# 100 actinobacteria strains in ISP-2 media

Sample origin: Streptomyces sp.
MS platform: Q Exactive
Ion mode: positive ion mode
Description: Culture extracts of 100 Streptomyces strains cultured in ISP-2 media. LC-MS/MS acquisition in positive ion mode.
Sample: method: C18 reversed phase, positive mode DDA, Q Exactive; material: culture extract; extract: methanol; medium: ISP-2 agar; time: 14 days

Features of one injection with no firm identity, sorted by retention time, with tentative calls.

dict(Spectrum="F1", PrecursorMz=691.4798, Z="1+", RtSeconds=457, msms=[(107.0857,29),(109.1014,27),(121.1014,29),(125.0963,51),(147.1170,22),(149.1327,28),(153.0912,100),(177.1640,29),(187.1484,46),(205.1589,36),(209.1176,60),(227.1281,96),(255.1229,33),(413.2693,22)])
Small ions: 149.1327 C11H17+, 147.1170 C11H15+, 125.0963 C8H13O+, 121.1014 C9H13+, 109.1014 C8H13+, 107.0857 C8H11+. Ranked ion formulas (unconfirmed): C40H67O9+ 0.38. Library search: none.

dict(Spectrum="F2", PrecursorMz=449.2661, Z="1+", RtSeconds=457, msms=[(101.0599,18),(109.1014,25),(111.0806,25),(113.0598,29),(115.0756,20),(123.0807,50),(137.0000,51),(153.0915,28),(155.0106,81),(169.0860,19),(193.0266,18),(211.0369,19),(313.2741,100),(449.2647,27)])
Small ions: 153.0915 C9H13O2+, 115.0756 C6H11O2+, 113.0598 C6H9O2+, 111.0806 C7H11O+, 109.1014 C8H13+, 101.0599 C5H9O2+. Ranked ion formulas (unconfirmed): C22H42O7P+ 0.36. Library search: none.

dict(Spectrum="F3", PrecursorMz=565.3531, Z="1+", RtSeconds=457, msms=[(107.0856,22,"C8H11+"),(109.1013,55,"C8H13+"),(121.1013,23,"C9H13+"),(123.0806,23),(123.1170,53,"C9H15+"),(127.1118,22,"C8H15O+"),(151.1120,26,"C10H15O+"),(161.0965,27,"C11H13O+"),(171.1171,21,"C13H15+"),(177.0550,100,"C10H9O3+"),(179.0706,36,"C10H11O3+"),(193.1589,37,"C13H21O+"),(227.1069,56,"C15H15O2+"),(241.1226,40,"C16H17O2+")])
Ion formula probably C35H49O6+. (p = 0.60)

dict(Spectrum="F4", PrecursorMz=673.4687, Z="1+", RtSeconds=458, msms=[(107.0857,30,"C8H11+"),(109.1014,44,"C8H13+"),(121.1013,28,"C9H13+"),(125.0963,58,"C8H13O+"),(149.1327,33,"C11H17+"),(153.0912,100,"C9H13O2+"),(177.1640,42,"C13H21+"),(187.1483,47,"C14H19+"),(205.1590,38,"C14H21O+"),(209.1175,55,"C12H17O3+"),(227.1281,70,"C12H19O4+"),(255.1230,35,"C13H19O5+"),(325.2745,36,"C20H37O3+"),(349.0069,45)])
Ion formula probably C40H65O8+. (p = 0.84)

dict(Spectrum="F5", PrecursorMz=766.5315, Z="1+", RtSeconds=458, msms=[(121.0651,9,"C8H9O+"),(123.0805,9),(131.0705,17,"C6H11O3+"),(133.0861,100,"C6H13O3+"),(147.0808,11,"C10H11O+"),(165.0912,15,"C10H13O2+"),(175.0968,9,"C8H15O4+"),(177.1124,23,"C8H17O4+"),(191.1068,6,"C12H15O2+"),(209.1177,6,"C12H17O3+"),(247.2060,36,"C17H27O+"),(273.2223,8,"C19H29O+"),(291.2322,62,"C19H31O2+"),(292.2358,7)])
Tentatively CCCCCCCCCc1ccc(OCCOCCOCCOCCOCCOCCOCCOCCOCCOCCOCCOCCO)cc1 or a related isomer (C39H72O13, [M+NH4]+). Class: Phenol ethers. (p = 0.52).
Chance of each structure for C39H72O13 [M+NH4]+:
  CCCCCCCCCc1ccc(OCCOCCOCCOCCOCCOCCOCCOCCOCCOCCOCCOCCO)cc1: 36%
  CCC(C)CCC(CC)c1ccc(OCCOCCOCCOCCOCCOCCOCCOCCOCCOCCOCCOCCO)cc1: 4%
  CCCCCCC(C)(C)c1ccc(OCCOCCOCCOCCOCCOCCOCCOCCOCCOCCOCCOCCO)cc1: 3%
  other: 57%

dict(Spectrum="F6", PrecursorMz=722.5067, Z="1+", RtSeconds=459, msms=[(121.0650,15,"C8H9O+"),(123.0806,7),(131.0705,14,"C6H11O3+"),(133.0861,100,"C6H13O3+"),(147.0805,10,"C10H11O+"),(149.0966,6,"C10H13O+"),(165.0913,16,"C10H13O2+"),(175.0968,8,"C8H15O4+"),(177.1125,23,"C8H17O4+"),(209.1176,7,"C12H17O3+"),(247.2060,36,"C17H27O+"),(273.2220,7,"C19H29O+"),(291.2323,60,"C19H31O2+"),(292.2361,7)])
Tentatively CCCCCCCCCc1ccc(OCCOCCOCCOCCOCCOCCOCCOCCOCCOCCOCCO)cc1 or a related isomer (C37H68O12, [M+NH4]+). Class: Phenol ethers. (p = 0.53).
Chance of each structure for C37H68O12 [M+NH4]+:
  CCCCCCCCCc1ccc(OCCOCCOCCOCCOCCOCCOCCOCCOCCOCCOCCO)cc1: 39%
  CCCCCCC(C)(C)c1ccc(OCCOCCOCCOCCOCCOCCOCCOCCOCCOCCOCCO)cc1: 5%
  CCC(C)CCC(CC)c1ccc(OCCOCCOCCOCCOCCOCCOCCOCCOCCOCCOCCO)cc1: 5%
  CCCCCC(C)(CC)c1ccc(OCCOCCOCCOCCOCCOCCOCCOCCOCCOCCOCCO)cc1: 4%
  other: 47%

dict(Spectrum="F7", PrecursorMz=569.3086, Z="1+", RtSeconds=459, msms=[(107.0856,18,"C8H11+"),(109.0649,15,"C7H9O+"),(109.1014,56,"C8H13+"),(113.0597,14,"C6H9O2+"),(121.1013,21,"C9H13+"),(123.0418,17),(123.0805,22),(123.1170,35,"C9H15+"),(135.0806,23,"C9H11O+"),(137.0962,19,"C9H13O+"),(151.1120,17,"C10H15O+"),(155.0106,100,"C3H8O5P+"),(177.0549,17,"C10H9O3+"),(327.2898,95,"C20H39O3+")])
Ion formula probably C26H50O11P+. Another ion of the same compound would help confirm this. (p = 0.62)

dict(Spectrum="F8", PrecursorMz=434.2944, Z="1+", RtSeconds=459, msms=[(120.0116,35,"C3H6NO2S+"),(122.0272,50,"C3H8NO2S+"),(132.0479,14,"C5H10NOS+"),(133.0319,9,"C5H9O2S+"),(160.0429,24,"C6H10NO2S+"),(161.0268,8,"C6H9O3S+"),(178.0535,16,"C6H12NO3S+"),(179.0375,87,"C6H11O4S+"),(196.0641,100,"C6H14NO4S+"),(256.2637,12,"C16H34NO+"),(313.2741,20,"C19H37O3+"),(326.2694,41,"C19H36NO3+"),(358.2416,72,"C19H36NO3S+ (loss of C3H8O2)"),(359.2447,12)])
Tentatively CCCCCCCCCCCCCCCC(=O)NC(CSCC(O)CO)C(=O)O or a related isomer (C22H43NO5S, [M+H]+). Class: Carboxylic acids and derivatives. (p = 0.63).
Chance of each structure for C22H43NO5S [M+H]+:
  CCCCCCCCCCCCCCCC(=O)NC(CSCC(O)CO)C(=O)O: 63%
  CCCCCCCCCCCCCCCC(=O)NC(CSC(CO)CO)C(=O)O: 4%
  other: 33%

dict(Spectrum="F9", PrecursorMz=634.4537, Z="1+", RtSeconds=459, msms=[(121.0650,17,"C8H9O+"),(123.0805,6),(131.0705,10,"C6H11O3+"),(133.0861,100,"C6H13O3+"),(147.0807,8,"C10H11O+"),(165.0913,22,"C10H13O2+"),(177.1124,22,"C8H17O4+"),(209.1177,10,"C12H17O3+"),(247.2061,31,"C17H27O+"),(273.2216,7,"C19H29O+"),(291.2322,59,"C19H31O2+"),(292.2353,7),(335.2592,6,"C21H35O3+"),(591.4113,13,"C31H59O10+ (loss of C2H5N)")])
Tentatively Nonoxynol-9, CCCCCCCCCc1ccc(OCCOCCOCCOCCOCCOCCOCCOCCOCCO)cc1 (C33H60O10, [M+NH4]+). (p = 0.64).
Chance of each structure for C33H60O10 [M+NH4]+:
  Nonoxynol-9, CCCCCCCCCc1ccc(OCCOCCOCCOCCOCCOCCOCCOCCOCCO)cc1: 64%
  CCC(C)CC(C)(CC)c1ccc(OCCOCCOCCOCCOCCOCCOCCOCCOCCO)cc1: 6%
  CCC(C)CCC(CC)c1ccc(OCCOCCOCCOCCOCCOCCOCCOCCOCCO)cc1: 5%
  CCCCCCC(C)(C)c1ccc(OCCOCCOCCOCCOCCOCCOCCOCCOCCO)cc1: 4%
  other: 21%

dict(Spectrum="F10", PrecursorMz=824.5532, Z="1+", RtSeconds=460, msms=[(121.1013,17,"C9H13+"),(125.0963,14,"C8H13O+"),(137.0963,15,"C9H13O+"),(147.1170,24,"C11H15+"),(149.1327,25,"C11H17+"),(173.1327,15,"C13H17+"),(189.1640,21,"C14H21+"),(207.1746,34,"C14H23O+"),(225.1852,47,"C14H25O2+"),(287.2009,68,"C19H27O2+"),(305.2115,100,"C19H29O3+"),(493.3683,15),(511.3788,33,"C33H51O4+"),(529.3896,31,"C33H53O5+")])
Tentatively 21-Hydroxy-oligomycin A, CCC1C=CC=CCC(C)C(O)C(C)(O)C(=O)C(C)C(O)C(C)C(=O)C(C)C(O)C(C)C=CC(=O)OC2C(C)C(CC1O)OC1(CCC(C)C(CC(C)O)O1)C2C or a related isomer (C45H74O12, [M+NH4]+). (p = 0.65).
Chance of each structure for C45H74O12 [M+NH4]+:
  21-Hydroxy-oligomycin A, CCC1C=CC=CCC(C)C(O)C(C)(O)C(=O)C(C)C(O)C(C)C(=O)C(C)C(O)C(C)C=CC(=O)OC2C(C)C(CC1O)OC1(CCC(C)C(CC(C)O)O1)C2C: 41%
  CCC1C=CC=CCC(C)C(C)(O)C(C)(O)C(=O)C(C)C(O)C(C)C(=O)C(C)C(O)C(C)C=CC(=O)OC2CC(CC1O)OC1(CCC(C)C(CC(C)O)O1)C2C: 3%
  other: 56%

dict(Spectrum="F11", PrecursorMz=807.5256, Z="1+", RtSeconds=460, msms=[(107.0856,18,"C8H11+"),(121.1013,19,"C9H13+"),(137.0962,18,"C9H13O+"),(147.1169,37,"C11H15+"),(149.1327,28,"C11H17+"),(165.1276,18,"C11H17O+"),(173.1327,23,"C13H17+"),(189.1639,22,"C14H21+"),(207.1745,35,"C14H23O+"),(225.1851,42,"C14H25O2+"),(287.2008,82,"C19H27O2+"),(305.2114,100,"C19H29O3+"),(511.3786,29,"C33H51O4+"),(529.3892,25,"C33H53O5+")])
Ion formula probably C45H75O12+. (p = 0.60).
Chance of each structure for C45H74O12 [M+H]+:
  21-Hydroxy-oligomycin A, CCC1C=CC=CCC(C)C(O)C(C)(O)C(=O)C(C)C(O)C(C)C(=O)C(C)C(O)C(C)C=CC(=O)OC2C(C)C(CC1O)OC1(CCC(C)C(CC(C)O)O1)C2C: 15%
  other: 85%

dict(Spectrum="F12", PrecursorMz=678.4792, Z="1+", RtSeconds=461, msms=[(121.0650,12,"C8H9O+"),(131.0704,9,"C6H11O3+"),(133.0861,100,"C6H13O3+"),(147.0806,11,"C10H11O+"),(165.0912,20,"C10H13O2+"),(175.0967,8,"C8H15O4+"),(177.1124,22,"C8H17O4+"),(191.1069,7,"C12H15O2+"),(193.1225,5,"C12H17O2+"),(209.1175,9,"C12H17O3+"),(247.2060,35,"C17H27O+"),(273.2213,6,"C19H29O+"),(291.2321,68,"C19H31O2+"),(292.2357,7)])
Tentatively CCCCCCCCCc1ccc(OCCOCCOCCOCCOCCOCCOCCOCCOCCOCCO)cc1 or a related isomer (C35H64O11, [M+NH4]+). Class: Phenol ethers. (p = 0.52).
Chance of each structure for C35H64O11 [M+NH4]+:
  CCCCCCCCCc1ccc(OCCOCCOCCOCCOCCOCCOCCOCCOCCOCCO)cc1: 34%
  CC(C)CC(C)CC(C)c1ccc(OCCOCCOCCOCCOCCOCCOCCOCCOCCOCCO)cc1: 6%
  CCC(C)CCC(CC)c1ccc(OCCOCCOCCOCCOCCOCCOCCOCCOCCOCCO)cc1: 6%
  CCCCCCC(C)(C)c1ccc(OCCOCCOCCOCCOCCOCCOCCOCCOCCOCCO)cc1: 4%
  CC(C)CCCCCCc1ccc(OCCOCCOCCOCCOCCOCCOCCOCCOCCOCCO)cc1: 3%
  other: 47%

dict(Spectrum="F13", PrecursorMz=547.3995, Z="1+", RtSeconds=461, msms=[(107.0858,15,"C8H11+"),(109.1015,16,"C8H13+"),(121.0650,28,"C8H9O+"),(123.1170,13,"C9H15+"),(133.0861,100),(149.1326,19,"C11H17+"),(165.0913,37,"C10H13O2+"),(177.1125,21),(209.1175,23,"C12H17O3+"),(247.2060,29,"C17H27O+"),(291.2322,56,"C19H31O2+"),(292.2356,23),(403.2337,17),(547.4001,13,"C33H55O6+ (precursor)")])
Ion formula probably C33H55O6+. (p = 0.85)

dict(Spectrum="F14", PrecursorMz=771.5048, Z="1+", RtSeconds=461, msms=[(107.0857,20,"C8H11+"),(109.1013,23,"C8H13+"),(121.1013,25,"C9H13+"),(147.1170,51,"C11H15+"),(149.1327,31,"C11H17+"),(165.1276,20,"C11H17O+"),(173.1327,30,"C13H17+"),(175.1484,19,"C13H19+"),(189.1639,22,"C14H21+"),(207.1746,40,"C14H23O+"),(225.1852,30,"C14H25O2+"),(287.2009,96,"C19H27O2+"),(305.2115,100,"C19H29O3+"),(529.3895,21,"C33H53O5+")])
Ion formula probably C45H71O10+. (p = 0.88)

dict(Spectrum="F15", PrecursorMz=753.4926, Z="1+", RtSeconds=462, msms=[(107.0857,32,"C8H11+"),(109.1013,57,"C8H13+"),(121.1014,41,"C9H13+"),(123.0806,55),(137.0964,35,"C9H13O+"),(147.1169,37,"C11H15+"),(149.1329,30,"C11H17+"),(173.1328,28,"C13H17+"),(189.1641,29,"C14H21+"),(207.1744,38,"C14H23O+"),(339.2898,100,"C21H39O3+"),(511.3786,64,"C33H51O4+"),(625.4494,35,"C39H61O6+"),(753.4960,43,"C45H69O9+ (precursor)")])
Ion formula probably C45H69O9+. Another ion of the same compound would help confirm this. (p = 0.57)

dict(Spectrum="F16", PrecursorMz=590.4269, Z="1+", RtSeconds=462, msms=[(121.0650,18,"C8H9O+"),(131.0705,7,"C6H11O3+"),(133.0861,100),(147.0807,11,"C10H11O+"),(149.0964,5,"C10H13O+"),(165.0913,33,"C10H13O2+"),(177.1124,22),(191.1069,7,"C12H15O2+"),(209.1176,14,"C12H17O3+"),(247.2061,32,"C17H27O+"),(291.2323,71,"C19H31O2+"),(292.2358,8),(335.2586,8),(447.2596,7,"C22H39O9+")])
Tentatively CCCCCCCCCc1ccc(OCCOCCOCCOCCOCCOCCOCCOCCO)cc1 or a related isomer (C31H56O9, [M+NH4]+). (p = 0.52).
Chance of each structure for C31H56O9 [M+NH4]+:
  CCCCCCCCCc1ccc(OCCOCCOCCOCCOCCOCCOCCOCCO)cc1: 32%
  CCCCCCC(C)(C)c1ccc(OCCOCCOCCOCCOCCOCCOCCOCCO)cc1: 6%
  CCC(C)CCC(CC)c1ccc(OCCOCCOCCOCCOCCOCCOCCOCCO)cc1: 4%
  CCCCC(CCCC)c1ccc(OCCOCCOCCOCCOCCOCCOCCOCCO)cc1: 4%
  CCCCCC(C)(CC)c1ccc(OCCOCCOCCOCCOCCOCCOCCOCCO)cc1: 3%
  other: 51%

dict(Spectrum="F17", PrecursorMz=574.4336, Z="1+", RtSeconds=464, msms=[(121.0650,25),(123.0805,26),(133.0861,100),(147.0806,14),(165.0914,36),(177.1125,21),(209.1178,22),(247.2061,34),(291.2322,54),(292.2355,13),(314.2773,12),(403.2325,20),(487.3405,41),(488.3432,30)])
Small ions: 165.0914 C10H13O2+, 133.0861 C6H13O3+, 121.0650 C8H9O+. Possible markers: 133.0861 (polyethylene glycol unit). Formula: undetermined. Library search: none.

dict(Spectrum="F18", PrecursorMz=339.2893, Z="1+", RtSeconds=464, msms=[(107.0856,12,"C8H11+"),(109.0650,8,"C7H9O+"),(109.1013,26,"C8H13+"),(111.0805,10,"C7H11O+"),(111.1170,12,"C8H15+"),(121.1012,16,"C9H13+"),(123.0806,20),(123.1170,14,"C9H15+"),(135.1169,21,"C10H15+"),(137.0576,8),(149.1328,13,"C11H17+"),(163.1485,11,"C12H19+"),(209.0786,29),(339.2899,100,"C21H39O3+ (precursor)")])
Ion formula C21H39O3+; adduct and structure open. (p = 1.00)

dict(Spectrum="F19", PrecursorMz=569.3474, Z="1+", RtSeconds=464, msms=[(109.1014,100,"C8H13+"),(121.1013,21,"C9H13+"),(123.0806,37),(123.1170,46,"C9H15+"),(127.1119,44,"C8H15O+"),(135.0806,91,"C9H11O+"),(137.0963,52,"C9H13O+"),(151.1122,31,"C10H15O+"),(161.0963,23,"C11H13O+"),(193.1589,27,"C13H21O+"),(201.1274,27,"C14H17O+"),(219.1385,23,"C14H19O2+"),(245.1176,32,"C15H17O3+"),(305.2116,29,"C19H29O3+")])
Ion C34H49O7+, likely [M+H]+ of C34H48O7; structure open. (p = 0.83)

dict(Spectrum="F20", PrecursorMz=502.3743, Z="1+", RtSeconds=465, msms=[(121.0650,42,"C8H9O+"),(133.0861,100),(147.0807,12,"C10H11O+"),(165.0914,68,"C10H13O2+"),(177.1125,31),(209.1176,31,"C12H17O3+"),(247.2060,29,"C17H27O+"),(271.1545,9,"C14H23O5+"),(291.2323,66),(292.2359,8),(313.2743,16,"C19H37O3+"),(359.2071,50,"C18H31O7+"),(360.2108,7),(485.3483,10,"C27H49O7+ (loss of NH3)")])
Tentatively CCCCCCCCCc1ccc(OCCOCCOCCOCCOCCOCCO)cc1 or a related isomer (C27H48O7, [M+NH4]+). Class: Benzene and substituted derivatives. (p = 0.51).
Chance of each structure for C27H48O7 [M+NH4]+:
  CCCCCCCCCc1ccc(OCCOCCOCCOCCOCCOCCO)cc1: 37%
  CCCCCCC(C)(C)c1ccc(OCCOCCOCCOCCOCCOCCO)cc1: 29%
  CCC(C)CCC(CC)c1ccc(OCCOCCOCCOCCOCCOCCO)cc1: 4%
  other: 30%

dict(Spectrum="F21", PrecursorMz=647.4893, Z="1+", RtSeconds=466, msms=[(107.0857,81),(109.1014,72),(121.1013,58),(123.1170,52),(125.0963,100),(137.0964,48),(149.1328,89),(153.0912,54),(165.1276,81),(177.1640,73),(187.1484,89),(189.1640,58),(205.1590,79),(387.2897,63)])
Ranked ion formulas (unconfirmed): C39H67O7+ 0.81. If right, neutral C39H66O7, [M+H]+. Under C39H67O7+: fragments: 387.2897 C25H39O3+, 205.1590 C14H21O+, 189.1640 C14H21+, 187.1484 C14H19+, 177.1640 C13H21+, 165.1276 C11H17O+, 153.0912 C9H13O2+, 149.1328 C11H17+, 137.0964 C9H13O+, 125.0963 C8H13O+, 123.1170 C9H15+, 121.1013 C9H13+, 109.1014 C8H13+, 107.0857 C8H11+. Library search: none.

dict(Spectrum="F22", PrecursorMz=829.5062, Z="1+", RtSeconds=467, msms=[(322.9939,3),(327.2899,42,"C20H39O3+"),(328.2932,7),(339.1422,4,"C15H24NaO7+"),(379.0205,2),(477.2625,2,"C28H38NaO5+"),(513.3559,12),(514.3591,2),(613.3707,2,"C34H54NaO8+"),(641.4029,4),(727.4769,9),(728.4794,2),(767.5065,3,"C44H72NaO9+ (loss of CH2O3)"),(829.5075,100,"C45H74NaO12+ (precursor)")])
Likely 21-Hydroxy-oligomycin A, CCC1C=CC=CCC(C)C(O)C(C)(O)C(=O)C(C)C(O)C(C)C(=O)C(C)C(O)C(C)C=CC(=O)OC2C(C)C(CC1O)OC1(CCC(C)C(CC(C)O)O1)C2C or a close isomer (C45H74O12, [M+Na]+). Another ion of the same compound would help confirm this. (p = 0.80)

dict(Spectrum="F23", PrecursorMz=780.5266, Z="1+", RtSeconds=467, msms=[(107.0857,29,"C8H11+"),(123.1170,30,"C9H15+"),(137.0963,31,"C9H13O+"),(147.1170,29,"C11H15+"),(149.1327,87,"C11H17+"),(177.1276,31,"C12H17O+"),(181.1225,82,"C11H17O2+"),(189.1640,61,"C14H21+"),(195.1382,39,"C12H19O2+"),(207.1746,100,"C14H23O+"),(225.1852,77,"C14H25O2+"),(301.2167,33,"C20H29O2+"),(383.2950,29,"C26H39O2+"),(401.3057,33,"C26H41O3+")])
Tentatively CC(O)CC1OC2(CCC1C)OC1CCCC=CC=CCC(C)C(O)C(C)(O)C(=O)C(C)C(O)C(C)C(=O)C(C)C(O)C(C)C=CC(=O)OC(C1C)C2C or a related isomer (C43H70O11, [M+NH4]+). (p = 0.50)

dict(Spectrum="F24", PrecursorMz=533.3261, Z="1+", RtSeconds=468, msms=[(109.1014,14,"C8H13+"),(123.1170,20,"C9H15+"),(151.1120,9,"C10H15O+"),(161.0964,10,"C11H13O+"),(175.0756,15,"C11H11O2+"),(176.9926,11),(177.0549,44,"C10H9O3+"),(179.0705,10,"C10H11O3+"),(195.0032,29),(201.1276,12,"C14H17O+"),(227.1070,100,"C15H15O2+"),(228.1103,8),(245.1176,16,"C15H17O3+"),(339.2900,12)])
Ion formula probably C34H45O5+. (p = 0.56)

dict(Spectrum="F25", PrecursorMz=745.4902, Z="1+", RtSeconds=468, msms=[(107.0857,34,"C8H11+"),(109.0650,21,"C7H9O+"),(109.1014,27,"C8H13+"),(113.0598,24,"C6H9O2+"),(121.1014,27,"C9H13+"),(123.0806,27),(123.1170,22,"C9H15+"),(125.0962,30,"C8H13O+"),(137.0963,27,"C9H13O+"),(139.1120,20,"C9H15O+"),(149.1328,43,"C11H17+"),(181.1226,100,"C11H17O2+"),(189.1640,31,"C14H21+"),(207.1746,26,"C14H23O+")])
Ion formula probably C43H69O10+. Another ion of the same compound would help confirm this. (p = 0.76)

dict(Spectrum="F26", PrecursorMz=565.3163, Z="1+", RtSeconds=469, msms=[(107.0857,18,"C8H11+"),(109.0650,14,"C7H9O+"),(109.1014,46,"C8H13+"),(119.0857,14,"C9H11+"),(121.1013,18,"C9H13+"),(123.1170,52,"C9H15+"),(151.1121,26,"C10H15O+"),(193.1590,36,"C13H21O+"),(225.0913,21,"C15H13O2+"),(229.0866,18,"C14H13O3+"),(241.0863,69,"C15H13O3+"),(243.1020,100,"C15H15O3+"),(291.1381,15,"C20H19O2+"),(309.1487,15,"C20H21O3+")])
Ion C34H45O7+, likely [M+H]+ of C34H44O7; structure open. (p = 0.83)

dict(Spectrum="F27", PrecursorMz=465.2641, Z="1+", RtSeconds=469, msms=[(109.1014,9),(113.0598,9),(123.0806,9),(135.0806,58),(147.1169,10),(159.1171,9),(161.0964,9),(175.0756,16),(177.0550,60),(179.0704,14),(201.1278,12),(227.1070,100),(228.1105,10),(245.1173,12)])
Ranked ion formulas (unconfirmed): C29H37O5+ 0.85. Under C29H37O5+: assigned ions: 245.1173 C15H17O3+, 227.1070 C15H15O2+, 201.1278 C14H17O+, 179.0704 C10H11O3+, 177.0550 C10H9O3+, 175.0756 C11H11O2+, 161.0964 C11H13O+, 159.1171 C12H15+, 147.1169 C11H15+, 135.0806 C9H11O+, 113.0598 C6H9O2+, 109.1014 C8H13+. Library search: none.

dict(Spectrum="F28", PrecursorMz=583.3273, Z="1+", RtSeconds=469, msms=[(107.0856,30,"C8H11+"),(109.1013,90,"C8H13+"),(121.1013,26,"C9H13+"),(123.1169,55,"C9H15+"),(127.1119,62,"C8H15O+"),(135.0807,25,"C9H11O+"),(135.1169,24,"C10H15+"),(147.1170,21,"C11H15+"),(151.1119,33,"C10H15O+"),(193.1589,29,"C13H21O+"),(215.1070,40,"C14H15O2+"),(231.1747,23,"C16H23O+"),(241.0861,99,"C15H13O3+"),(243.1019,100,"C15H15O3+")])
Ion formula probably C34H47O8+. (p = 0.58)

dict(Spectrum="F29", PrecursorMz=805.5110, Z="1+", RtSeconds=469, msms=[(107.0857,85,"C8H11+"),(119.0857,78,"C9H11+"),(121.1013,63,"C9H13+"),(135.0806,67,"C9H11O+"),(135.1170,55,"C10H15+"),(137.0963,54,"C9H13O+"),(147.1170,86,"C11H15+"),(149.1327,100,"C11H17+"),(173.1328,58,"C13H17+"),(181.1226,79,"C11H17O2+"),(191.1433,63,"C13H19O+"),(207.1747,61,"C14H23O+"),(235.1697,82,"C15H23O2+"),(253.1803,81,"C15H25O3+")])
Tentatively Oligomycin B, CCC1C=CC=CCC(C)C(O)C(C)(O)C(=O)C(C)C(O)C(C)C(=O)C(C)C(O)C(C)C=CC(=O)OC2C(C)C(CC1)OC1(OC(CC(C)O)C(C)CC1=O)C2C or a related isomer (C45H72O12, [M+H]+). (p = 0.65)
